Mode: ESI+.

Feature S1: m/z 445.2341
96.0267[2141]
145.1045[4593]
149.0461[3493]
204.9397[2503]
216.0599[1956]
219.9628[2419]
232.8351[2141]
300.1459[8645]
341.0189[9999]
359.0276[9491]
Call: Reads as siloxane background ion. This scan alone may not settle the call. Retention time: 3.9 min.

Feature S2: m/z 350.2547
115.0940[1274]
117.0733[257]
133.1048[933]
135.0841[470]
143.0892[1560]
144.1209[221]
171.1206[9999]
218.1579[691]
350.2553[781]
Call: Formula candidates: C18H40NOS2+ 0.18. Retention time: 5.2 min.

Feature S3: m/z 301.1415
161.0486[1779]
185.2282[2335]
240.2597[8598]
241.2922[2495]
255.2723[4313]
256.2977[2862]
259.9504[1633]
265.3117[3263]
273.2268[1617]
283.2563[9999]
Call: Composition C16H22NaO4+; not identified further. Another ion of the same compound would help confirm this. Much of the strong signal is not assigned to this ion. Retention time: 4.2 min.

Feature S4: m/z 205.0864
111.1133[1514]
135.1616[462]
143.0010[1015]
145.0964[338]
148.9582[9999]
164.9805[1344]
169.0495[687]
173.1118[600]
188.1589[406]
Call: Reads as inorganic or metal-containing ion. This scan alone may not settle the call. Retention time: 3.2 min.

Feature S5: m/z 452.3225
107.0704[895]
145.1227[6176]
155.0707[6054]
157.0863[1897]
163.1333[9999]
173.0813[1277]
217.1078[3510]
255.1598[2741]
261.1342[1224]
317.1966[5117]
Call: [M+NH4]+ of C22H42O8, probably Bis[2-(2-butoxyethoxy)ethyl] hexandioate, CCCCOCCOCCOC(=O)CCCCC(=O)OCCOCCOCCCC. Retention time: 5.2 min.
Fragment ions: 217.1078: C10H17O5+ | 173.0813: C8H13O4+ | 163.1333: C8H19O3+ (piece *OCCOCCOCCCC) | 157.0863: C8H13O3+ | 155.0707: C8H11O3+ | 145.1227: C8H17O2+ (piece *CCOCCOCCCC) | 107.0704: C4H11O3+
Structure candidates for C22H42O8 [M+NH4]+, most likely first: Bis[2-(2-butoxyethoxy)ethyl] hexandioate, CCCCOCCOCCOC(=O)CCCCC(=O)OCCOCCOCCCC (72%) | bis[2-[2-(2-methylpropoxy)ethoxy]ethyl] hexanedioate, CC(C)COCCOCCOC(=O)CCCCC(=O)OCCOCCOCC(C)C (7%) | bis[2-(2-butoxyethoxy)ethyl] 3-methylpentanedioate, CCCCOCCOCCOC(=O)CC(C)CC(=O)OCCOCCOCCCC (3%) | something else (18%)

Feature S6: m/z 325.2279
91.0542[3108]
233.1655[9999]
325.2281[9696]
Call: [M]+ of C21H29N2O, probably Denatonium, CC[N+](CC)(CC(=O)Nc1c(C)cccc1C)Cc1ccccc1. Class: Carboxylic acids and derivatives. Retention time: 3.2 min.
Fragment ions: 325.2281: precursor | 233.1655: C14H21N2O+ | 91.0542: C7H7+ benzyl/tropylium
Structure candidates for C21H29N2O [M]+, most likely first: Denatonium, CC[N+](CC)(CC(=O)Nc1c(C)cccc1C)Cc1ccccc1 (90%) | something else (10%)

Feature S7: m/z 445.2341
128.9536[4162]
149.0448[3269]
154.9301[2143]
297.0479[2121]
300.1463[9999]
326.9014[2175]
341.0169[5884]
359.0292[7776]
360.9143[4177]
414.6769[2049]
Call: Reads as siloxane background ion. Retention time: 3.2 min.

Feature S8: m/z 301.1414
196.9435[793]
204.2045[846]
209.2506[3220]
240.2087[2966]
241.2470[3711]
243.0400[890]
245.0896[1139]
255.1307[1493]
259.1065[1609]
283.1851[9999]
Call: Composition C16H22NaO4+; not identified further. Another ion of the same compound would help confirm this. Much of the strong signal is not assigned to this ion. Retention time: 3.1 min.

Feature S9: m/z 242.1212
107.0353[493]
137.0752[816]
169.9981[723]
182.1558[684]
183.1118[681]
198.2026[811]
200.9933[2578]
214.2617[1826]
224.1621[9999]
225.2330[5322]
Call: Tentative composition C12H20NO2S+. This scan alone may not settle the call. Much of the strong signal is not assigned to this ion. Retention time: 4.1 min.

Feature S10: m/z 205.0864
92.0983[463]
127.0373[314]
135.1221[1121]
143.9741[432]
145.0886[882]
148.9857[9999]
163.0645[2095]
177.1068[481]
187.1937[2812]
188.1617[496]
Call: Tentative composition C12H13O3+. This scan alone may not settle the call. Much of the strong signal is not assigned to this ion. Retention time: 3.5 min.

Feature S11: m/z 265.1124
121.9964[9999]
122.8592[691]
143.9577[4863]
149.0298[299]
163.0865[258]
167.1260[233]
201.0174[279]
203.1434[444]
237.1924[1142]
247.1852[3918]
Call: Composition C12H17N4OS+; not identified further. This scan alone may not settle the call. Much of the strong signal is not assigned to this ion. Retention time: 3.0 min.

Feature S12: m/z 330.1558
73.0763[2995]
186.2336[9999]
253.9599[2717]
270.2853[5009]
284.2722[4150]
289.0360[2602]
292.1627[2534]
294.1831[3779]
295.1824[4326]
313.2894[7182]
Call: Fragments with one fitting formula: 73.0763 C3H9N2+. Retention time: 4.5 min.

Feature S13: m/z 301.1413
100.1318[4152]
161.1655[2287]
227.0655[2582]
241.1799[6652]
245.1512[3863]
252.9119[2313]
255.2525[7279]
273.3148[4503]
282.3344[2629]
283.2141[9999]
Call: Tentative composition C16H22NaO4+. This scan alone may not settle the call. Much of the strong signal is not assigned to this ion. Retention time: 4.7 min.

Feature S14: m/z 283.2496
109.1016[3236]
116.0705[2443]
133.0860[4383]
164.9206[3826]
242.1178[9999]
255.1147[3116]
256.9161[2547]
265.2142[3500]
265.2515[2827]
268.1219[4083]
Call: No confident match or formula. Retention time: 4.4 min.

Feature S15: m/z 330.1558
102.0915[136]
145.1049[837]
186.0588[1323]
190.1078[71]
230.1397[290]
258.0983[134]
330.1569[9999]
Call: Fragments with one fitting formula: 102.0915 C5H12NO+. Formula candidates: C16H28NO2S2+ 0.12. Retention time: 3.5 min.

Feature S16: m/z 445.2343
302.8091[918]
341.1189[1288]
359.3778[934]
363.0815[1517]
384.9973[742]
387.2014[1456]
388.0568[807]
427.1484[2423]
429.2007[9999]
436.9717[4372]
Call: Reads as siloxane background ion. This scan alone may not settle the call. Retention time: 3.1 min.

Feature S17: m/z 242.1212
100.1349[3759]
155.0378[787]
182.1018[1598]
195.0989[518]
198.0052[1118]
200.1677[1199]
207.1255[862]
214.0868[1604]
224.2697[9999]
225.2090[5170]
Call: Tentative composition C12H20NO2S+. This scan alone may not settle the call. Much of the strong signal is not assigned to this ion. Retention time: 4.6 min.

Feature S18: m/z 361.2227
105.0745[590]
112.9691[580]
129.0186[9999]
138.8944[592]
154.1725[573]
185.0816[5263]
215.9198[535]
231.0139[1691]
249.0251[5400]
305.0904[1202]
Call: Tentative composition C18H33O7+. The call may need more than this one scan. Retention time: 5.3 min.
Fragment ions: 185.0816: C9H13O4+ | 129.0186: C5H5O4+
Structure candidates for C18H32O7 [M+H]+, most likely first: Tributyl citrate, CCCCOC(=O)CC(O)(CC(=O)OCCCC)C(=O)OCCCC (47%) | something else (53%)

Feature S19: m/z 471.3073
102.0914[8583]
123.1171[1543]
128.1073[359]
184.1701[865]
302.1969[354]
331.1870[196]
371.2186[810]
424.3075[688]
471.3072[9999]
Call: C24H43N2O7+; most likely C24H42N2O7 as [M+H]+. No structure assigned. Retention time: 4.4 min.
Fragment ions: 471.3072: precursor | 371.2186: C18H31N2O6+ | 302.1969: C15H28NO5+ | 184.1701: C11H22NO+ | 128.1073: C7H14NO+ | 123.1171: C9H15+ | 102.0914: C5H12NO+

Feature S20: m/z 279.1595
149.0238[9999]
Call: C16H23O4+; most likely C16H22O4 as [M+H]+. No structure assigned. Class: Benzene and substituted derivatives. Retention time: 4.6 min.
Fragment ions: 149.0238: C8H5O3+
Structure candidates for C16H22O4 [M+H]+, most likely first: Dibutyl phthalate, CCCCOC(=O)c1ccccc1C(=O)OCCCC (27%) | Diisobutyl phthalate, CC(C)COC(=O)c1ccccc1C(=O)OCC(C)C (8%) | Octyl hydrogen phthalate, CCCCCCCCOC(=O)c1ccccc1C(=O)O (7%) | something else (58%)

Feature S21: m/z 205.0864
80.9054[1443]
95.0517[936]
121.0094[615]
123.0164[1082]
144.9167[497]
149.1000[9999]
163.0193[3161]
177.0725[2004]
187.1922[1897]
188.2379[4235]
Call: Reads as siloxane background ion. This scan alone may not settle the call. Retention time: 3.0 min.

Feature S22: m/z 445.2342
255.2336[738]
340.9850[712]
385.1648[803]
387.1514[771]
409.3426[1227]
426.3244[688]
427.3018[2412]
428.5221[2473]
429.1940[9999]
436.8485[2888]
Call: Reads as siloxane background ion. This scan alone may not settle the call. Retention time: 3.4 min.

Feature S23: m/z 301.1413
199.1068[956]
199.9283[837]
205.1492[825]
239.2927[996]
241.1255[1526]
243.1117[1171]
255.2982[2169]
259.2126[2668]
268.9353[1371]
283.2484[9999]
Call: Tentative composition C16H22NaO4+. This scan alone may not settle the call. Much of the strong signal is not assigned to this ion. Retention time: 4.9 min.

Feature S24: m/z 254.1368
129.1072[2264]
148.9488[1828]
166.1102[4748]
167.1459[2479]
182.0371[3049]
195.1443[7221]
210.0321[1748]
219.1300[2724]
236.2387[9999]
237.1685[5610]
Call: Tentative composition C11H21NNaO4+. Another ion of the same compound would help confirm this. Much of the strong signal is not assigned to this ion. Retention time: 3.2 min.

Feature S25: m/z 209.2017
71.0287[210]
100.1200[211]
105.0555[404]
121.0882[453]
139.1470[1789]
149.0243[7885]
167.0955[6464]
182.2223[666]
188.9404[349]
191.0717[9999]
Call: Reads as siloxane background ion. This scan alone may not settle the call. Retention time: 3.5 min.

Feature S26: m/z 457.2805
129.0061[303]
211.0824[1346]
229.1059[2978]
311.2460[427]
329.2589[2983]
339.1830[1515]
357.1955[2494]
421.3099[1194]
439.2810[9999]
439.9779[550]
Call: Tentative composition C24H41O8+. This scan alone may not settle the call. Much of the strong signal is not assigned to this ion. Retention time: 4.9 min.

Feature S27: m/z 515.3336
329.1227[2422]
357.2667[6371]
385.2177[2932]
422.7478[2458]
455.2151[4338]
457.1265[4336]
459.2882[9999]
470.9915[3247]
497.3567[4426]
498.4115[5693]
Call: Composition C26H47N2O8+; not identified further. Another ion of the same compound would help confirm this. Much of the strong signal is not assigned to this ion. Retention time: 4.9 min.

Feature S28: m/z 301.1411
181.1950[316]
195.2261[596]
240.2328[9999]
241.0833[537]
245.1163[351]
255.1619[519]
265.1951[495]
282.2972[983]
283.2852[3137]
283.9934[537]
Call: Tentative composition C16H22NaO4+. This scan alone may not settle the call. Much of the strong signal is not assigned to this ion. Retention time: 5.0 min.

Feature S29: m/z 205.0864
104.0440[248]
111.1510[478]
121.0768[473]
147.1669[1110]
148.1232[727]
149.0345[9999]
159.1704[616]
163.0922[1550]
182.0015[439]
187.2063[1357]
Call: Reads as inorganic or metal-containing ion. This scan alone may not settle the call. Retention time: 3.3 min.

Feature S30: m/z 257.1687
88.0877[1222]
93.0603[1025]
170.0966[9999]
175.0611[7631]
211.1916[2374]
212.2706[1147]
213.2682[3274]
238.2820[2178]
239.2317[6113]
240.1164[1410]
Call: Fragments with one fitting formula: 88.0877 C3H10N3+. Retention time: 3.8 min.

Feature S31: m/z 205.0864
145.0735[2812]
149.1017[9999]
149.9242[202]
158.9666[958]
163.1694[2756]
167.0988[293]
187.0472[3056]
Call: Tentative composition C12H13O3+. This scan alone may not settle the call. Much of the strong signal is not assigned to this ion. Retention time: 3.6 min.

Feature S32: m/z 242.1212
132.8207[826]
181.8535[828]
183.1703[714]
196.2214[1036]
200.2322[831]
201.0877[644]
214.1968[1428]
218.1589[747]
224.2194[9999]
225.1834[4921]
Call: Tentative composition C12H20NO2S+. This scan alone may not settle the call. Much of the strong signal is not assigned to this ion. Retention time: 4.3 min.

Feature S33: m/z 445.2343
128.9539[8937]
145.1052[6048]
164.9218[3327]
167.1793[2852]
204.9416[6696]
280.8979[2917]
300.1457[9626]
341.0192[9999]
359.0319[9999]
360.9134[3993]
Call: Reads as siloxane background ion. Retention time: 3.1 min.

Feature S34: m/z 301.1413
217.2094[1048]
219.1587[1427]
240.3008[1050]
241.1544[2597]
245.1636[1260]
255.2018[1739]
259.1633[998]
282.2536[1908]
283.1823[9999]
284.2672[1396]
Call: Composition C16H22NaO4+; not identified further. Another ion of the same compound would help confirm this. Much of the strong signal is not assigned to this ion. Retention time: 4.4 min.

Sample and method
Sample origin: Homo sapiens
Acquired on: LTQ Orbitrap Velos
Run details: time: 72 h; treatment: vehicle (DMSO); strain: Huh7 cell line; material: cultured cells (lipid extract); method: positive ion mode lipidomics, LC-MS/MS
Data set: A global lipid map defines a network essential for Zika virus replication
